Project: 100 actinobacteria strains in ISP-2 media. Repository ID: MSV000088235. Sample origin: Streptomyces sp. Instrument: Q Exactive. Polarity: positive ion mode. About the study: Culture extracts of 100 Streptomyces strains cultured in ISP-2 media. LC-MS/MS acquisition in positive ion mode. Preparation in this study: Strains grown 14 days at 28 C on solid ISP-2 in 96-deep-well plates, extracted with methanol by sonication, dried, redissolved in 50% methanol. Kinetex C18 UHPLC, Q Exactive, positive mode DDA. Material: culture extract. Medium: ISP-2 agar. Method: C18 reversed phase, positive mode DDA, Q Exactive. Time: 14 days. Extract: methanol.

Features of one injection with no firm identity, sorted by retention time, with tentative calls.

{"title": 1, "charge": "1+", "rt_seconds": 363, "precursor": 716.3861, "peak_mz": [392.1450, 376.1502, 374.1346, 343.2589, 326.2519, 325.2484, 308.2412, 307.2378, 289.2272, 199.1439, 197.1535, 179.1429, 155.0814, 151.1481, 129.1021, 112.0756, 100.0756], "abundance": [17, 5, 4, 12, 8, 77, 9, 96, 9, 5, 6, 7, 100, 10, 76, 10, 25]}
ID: [M+H]+ of C36H53N5O10; a weak lead is amamistatin B, CCCCCCCC(OC(=O)C(CCCCN(O)C=O)NC(=O)c1nc(-c2ccccc2O)oc1C)C(C)(C)C(=O)NC1CCCCN(O)C1=O or something close to it. Likely class: Carboxylic acids and derivatives.
Ranked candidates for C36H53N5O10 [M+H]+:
amamistatin B, CCCCCCCC(OC(=O)C(CCCCN(O)C=O)NC(=O)c1nc(-c2ccccc2O)oc1C)C(C)(C)C(=O)NC1CCCCN(O)C1=O, p=0.29
not listed, p=0.71
Peaks:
100.0756: C5H10NO+
112.0756: C6H10NO+
129.1021: C6H13N2O+
151.1481: C11H19+
155.0814: C7H11N2O2+
179.1429: C12H19O+
197.1535: C12H21O2+
199.1439: C10H19N2O2+
289.2272: C18H29N2O+
307.2378: C18H31N2O2+
325.2484: C18H33N2O3+
343.2589: C18H35N2O4+
374.1346: C18H20N3O6+
376.1502: C18H22N3O6+

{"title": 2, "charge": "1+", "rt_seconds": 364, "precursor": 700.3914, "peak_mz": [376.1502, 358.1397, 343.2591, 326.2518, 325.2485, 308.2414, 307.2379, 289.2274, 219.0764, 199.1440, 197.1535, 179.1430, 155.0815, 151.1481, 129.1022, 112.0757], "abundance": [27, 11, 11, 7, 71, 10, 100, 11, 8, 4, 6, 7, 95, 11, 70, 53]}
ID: Likely formula C36H53N5O9 ([M+H]+, ion C36H54N5O9+). Likely class: Carboxylic acids and derivatives.
Peaks:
112.0757: C6H10NO+
129.1022: C6H13N2O+
151.1481: C11H19+
155.0815: C7H11N2O2+
179.1430: C12H19O+
197.1535: C12H21O2+
199.1440: C10H19N2O2+
219.0764: C11H11N2O3+
289.2274: C18H29N2O+
307.2379: C18H31N2O2+
325.2485: C18H33N2O3+
343.2591: C18H35N2O4+
358.1397: C18H20N3O5+
376.1502: C18H22N3O6+

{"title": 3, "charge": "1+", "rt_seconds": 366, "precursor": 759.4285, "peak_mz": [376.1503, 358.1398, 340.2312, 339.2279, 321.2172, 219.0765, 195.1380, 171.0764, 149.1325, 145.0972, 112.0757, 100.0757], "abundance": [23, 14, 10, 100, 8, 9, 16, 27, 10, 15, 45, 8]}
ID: Low-mass fragments fit 171.0764 C7H11N2O3+, 149.1325 C11H17+, 145.0972 C6H13N2O2+. Tentative formulas, best first: C37H63N2O14+ (100% of fragment height). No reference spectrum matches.

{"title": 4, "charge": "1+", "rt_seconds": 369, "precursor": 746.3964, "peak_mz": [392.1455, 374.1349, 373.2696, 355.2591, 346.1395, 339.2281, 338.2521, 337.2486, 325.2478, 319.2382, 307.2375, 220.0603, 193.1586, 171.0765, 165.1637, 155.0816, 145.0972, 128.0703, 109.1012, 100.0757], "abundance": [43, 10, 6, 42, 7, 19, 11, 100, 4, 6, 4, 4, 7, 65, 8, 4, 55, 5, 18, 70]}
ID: Ion formula probably C37H56N5O11+. Likely class: Carboxylic acids and derivatives.
Peaks:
100.0757: C5H10NO+
109.1012: C8H13+
128.0703: C6H10NO2+
145.0972: C6H13N2O2+
155.0816: C7H11N2O2+
165.1637: C12H21+
171.0765: C7H11N2O3+
193.1586: C13H21O+
220.0603: C11H10NO4+
307.2375: C18H31N2O2+
319.2382: C19H31N2O2+
325.2478: C18H33N2O3+
337.2486: C19H33N2O3+
339.2281: C18H31N2O4+
346.1395: C17H20N3O5+
355.2591: C19H35N2O4+
373.2696: C19H37N2O5+
374.1349: C18H20N3O6+

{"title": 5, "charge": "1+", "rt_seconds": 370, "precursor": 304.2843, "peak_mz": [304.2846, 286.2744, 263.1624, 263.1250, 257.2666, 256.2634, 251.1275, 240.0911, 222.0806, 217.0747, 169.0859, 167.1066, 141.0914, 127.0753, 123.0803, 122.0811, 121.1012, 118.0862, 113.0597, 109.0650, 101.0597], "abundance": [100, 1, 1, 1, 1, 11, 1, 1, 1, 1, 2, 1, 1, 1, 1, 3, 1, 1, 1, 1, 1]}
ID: [M+H]+ of C17H37NO3; a weak lead is N,N-bis(2-hydroxyethyl)tridecan-1-amine oxide, CCCCCCCCCCCCC[N+]([O-])(CCO)CCO or something close to it. Likely class: Organonitrogen compounds.
Ranked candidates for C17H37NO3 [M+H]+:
N,N-bis(2-hydroxyethyl)tridecan-1-amine oxide, CCCCCCCCCCCCC[N+]([O-])(CCO)CCO, p=0.64
not listed, p=0.36
Peaks:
101.0597: C5H9O2+
109.0650: C7H9O+ (loss of C10H29NO2)
113.0597: C6H9O2+ (loss of C11H29NO)
118.0862: C5H12NO2+ (loss of C12H26O)
121.1012: C9H13+ (loss of C8H25NO3)
122.0811: C4H12NO3+ (loss of C13H26)
123.0803: C8H11O+ (loss of C9H27NO2)
127.0753: C7H11O2+ (loss of C10H27NO)
141.0914: C8H13O2+ (loss of C9H25NO)
256.2634: C16H34NO+ (loss of CH4O2)
286.2744: C17H36NO2+ (loss of H2O)
304.2846: C17H38NO3+ precursor

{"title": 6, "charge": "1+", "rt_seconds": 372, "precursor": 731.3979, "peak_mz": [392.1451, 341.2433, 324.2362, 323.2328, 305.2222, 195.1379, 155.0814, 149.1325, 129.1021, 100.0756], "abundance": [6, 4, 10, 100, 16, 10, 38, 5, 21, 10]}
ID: Ion formula probably C36H55N6O10+. This ion alone may not settle the call.
Peaks:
100.0756: C5H10NO+
129.1021: C6H13N2O+
149.1325: C11H17+
155.0814: C7H11N2O2+
195.1379: C12H19O2+
305.2222: C18H29N2O2+
323.2328: C18H31N2O3+

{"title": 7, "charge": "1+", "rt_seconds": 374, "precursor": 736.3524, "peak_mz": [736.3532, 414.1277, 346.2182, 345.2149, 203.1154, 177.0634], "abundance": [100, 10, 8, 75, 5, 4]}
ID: Likely formula C36H51N5O10 ([M+Na]+, ion C36H51N5NaO10+). Likely class: Carboxylic acids and derivatives. This ion alone may not settle the call.
Peaks:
177.0634: C7H10N2NaO2+
203.1154: C10H16N2NaO+
736.3532: C36H51N5NaO10+ precursor

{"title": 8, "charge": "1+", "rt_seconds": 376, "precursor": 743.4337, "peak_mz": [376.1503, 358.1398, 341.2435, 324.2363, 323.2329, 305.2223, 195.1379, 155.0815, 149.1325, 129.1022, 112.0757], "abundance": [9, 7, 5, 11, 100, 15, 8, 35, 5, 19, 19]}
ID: Low-mass fragments fit 149.1325 C11H17+. Tentative formulas, best first: C37H63N2O13+ (96% of fragment height). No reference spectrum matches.

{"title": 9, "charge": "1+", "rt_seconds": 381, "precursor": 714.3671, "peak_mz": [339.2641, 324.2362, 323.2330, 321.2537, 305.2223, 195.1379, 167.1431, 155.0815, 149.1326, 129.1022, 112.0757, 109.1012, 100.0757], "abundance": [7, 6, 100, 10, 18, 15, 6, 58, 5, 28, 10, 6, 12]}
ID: Likely formula C36H51N5O10 ([M+H]+, ion C36H52N5O10+). Likely class: Carboxylic acids and derivatives.
Peaks:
100.0757: C5H10NO+
109.1012: C8H13+
112.0757: C6H10NO+
129.1022: C6H13N2O+
149.1326: C11H17+
155.0815: C7H11N2O2+
167.1431: C11H19O+
195.1379: C12H19O2+
305.2223: C18H29N2O2+
321.2537: C19H33N2O2+
323.2330: C18H31N2O3+
339.2641: C19H35N2O3+

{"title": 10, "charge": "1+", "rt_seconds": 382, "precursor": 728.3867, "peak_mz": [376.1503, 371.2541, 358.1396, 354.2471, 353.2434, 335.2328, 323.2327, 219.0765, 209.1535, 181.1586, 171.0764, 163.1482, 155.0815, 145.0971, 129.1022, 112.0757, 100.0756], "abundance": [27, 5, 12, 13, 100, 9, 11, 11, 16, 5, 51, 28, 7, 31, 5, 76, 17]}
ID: Ion formula probably C37H54N5O10+. Likely class: Carboxylic acids and derivatives. This scan alone may not settle the call.
Peaks:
100.0756: C5H10NO+
112.0757: C6H10NO+
129.1022: C6H13N2O+
145.0971: C6H13N2O2+
155.0815: C7H11N2O2+
163.1482: C12H19+
171.0764: C7H11N2O3+
181.1586: C12H21O+
209.1535: C13H21O2+
219.0765: C11H11N2O3+
323.2327: C18H31N2O3+
335.2328: C19H31N2O3+
353.2434: C19H33N2O4+
358.1396: C18H20N3O5+
371.2541: C19H35N2O5+
376.1503: C18H22N3O6+

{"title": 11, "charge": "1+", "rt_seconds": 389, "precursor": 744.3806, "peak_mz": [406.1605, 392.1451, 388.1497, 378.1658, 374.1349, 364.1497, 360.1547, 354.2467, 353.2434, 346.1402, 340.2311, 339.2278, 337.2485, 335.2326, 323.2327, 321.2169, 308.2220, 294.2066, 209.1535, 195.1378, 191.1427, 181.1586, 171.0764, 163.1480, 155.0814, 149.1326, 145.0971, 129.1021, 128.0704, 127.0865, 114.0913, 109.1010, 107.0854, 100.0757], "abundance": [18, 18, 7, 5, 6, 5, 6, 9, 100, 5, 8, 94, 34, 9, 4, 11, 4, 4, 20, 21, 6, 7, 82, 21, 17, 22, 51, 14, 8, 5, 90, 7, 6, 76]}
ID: Low-mass fragments fit 171.0764 C7H11N2O3+, 163.1480 C12H19+, 149.1326 C11H17+, 145.0971 C6H13N2O2+, 109.1010 C8H13+, 107.0854 C8H11+. No confident formula. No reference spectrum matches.

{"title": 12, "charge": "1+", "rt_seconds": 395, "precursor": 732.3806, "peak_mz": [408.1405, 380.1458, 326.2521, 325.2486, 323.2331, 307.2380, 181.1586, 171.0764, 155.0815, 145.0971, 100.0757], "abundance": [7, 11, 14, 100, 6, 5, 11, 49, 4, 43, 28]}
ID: [M+H]+ of C36H53N5O11; a weak lead is CCCCCCCC(OC(=O)C(CCCCN(O)C=O)NC(=O)c1nc(-c2cc(O)ccc2O)oc1C)C(C)(C)C(=O)NC1CCCCN(O)C1=O or something close to it. Likely class: Carboxylic acids and derivatives.
Peaks:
100.0757: C5H10NO+
145.0971: C6H13N2O2+
155.0815: C7H11N2O2+
171.0764: C7H11N2O3+
181.1586: C12H21O+
307.2380: C18H31N2O2+
323.2331: C18H31N2O3+
325.2486: C18H33N2O3+
380.1458: C17H22N3O7+
408.1405: C18H22N3O8+

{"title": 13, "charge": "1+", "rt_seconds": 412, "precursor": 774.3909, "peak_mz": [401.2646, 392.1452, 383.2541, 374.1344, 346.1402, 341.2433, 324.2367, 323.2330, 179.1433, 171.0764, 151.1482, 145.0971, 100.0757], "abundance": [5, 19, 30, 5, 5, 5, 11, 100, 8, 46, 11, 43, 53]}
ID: Ion formula probably C38H56N5O12+. Likely class: Carboxylic acids and derivatives.
Peaks:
100.0757: C5H10NO+
145.0971: C6H13N2O2+
151.1482: C11H19+
171.0764: C7H11N2O3+
179.1433: C12H19O+
323.2330: C18H31N2O3+
341.2433: C18H33N2O4+
346.1402: C17H20N3O5+
374.1344: C18H20N3O6+
383.2541: C20H35N2O5+
401.2646: C20H37N2O6+

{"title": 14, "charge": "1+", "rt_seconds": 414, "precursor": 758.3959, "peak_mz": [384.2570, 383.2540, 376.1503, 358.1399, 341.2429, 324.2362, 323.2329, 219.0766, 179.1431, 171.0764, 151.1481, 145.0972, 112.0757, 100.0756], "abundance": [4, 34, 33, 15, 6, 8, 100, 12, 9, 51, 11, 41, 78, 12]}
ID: Low-mass fragments fit 171.0764 C7H11N2O3+, 151.1481 C11H19+, 145.0972 C6H13N2O2+. No confident formula. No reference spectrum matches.

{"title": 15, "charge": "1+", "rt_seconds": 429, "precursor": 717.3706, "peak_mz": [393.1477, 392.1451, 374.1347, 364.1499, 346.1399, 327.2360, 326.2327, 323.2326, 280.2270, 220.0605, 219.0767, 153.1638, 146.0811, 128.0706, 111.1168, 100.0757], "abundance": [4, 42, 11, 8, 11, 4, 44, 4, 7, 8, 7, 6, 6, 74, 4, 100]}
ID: Low-mass fragments fit 153.1638 C11H21+, 146.0811 C6H12NO3+. No confident formula. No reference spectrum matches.
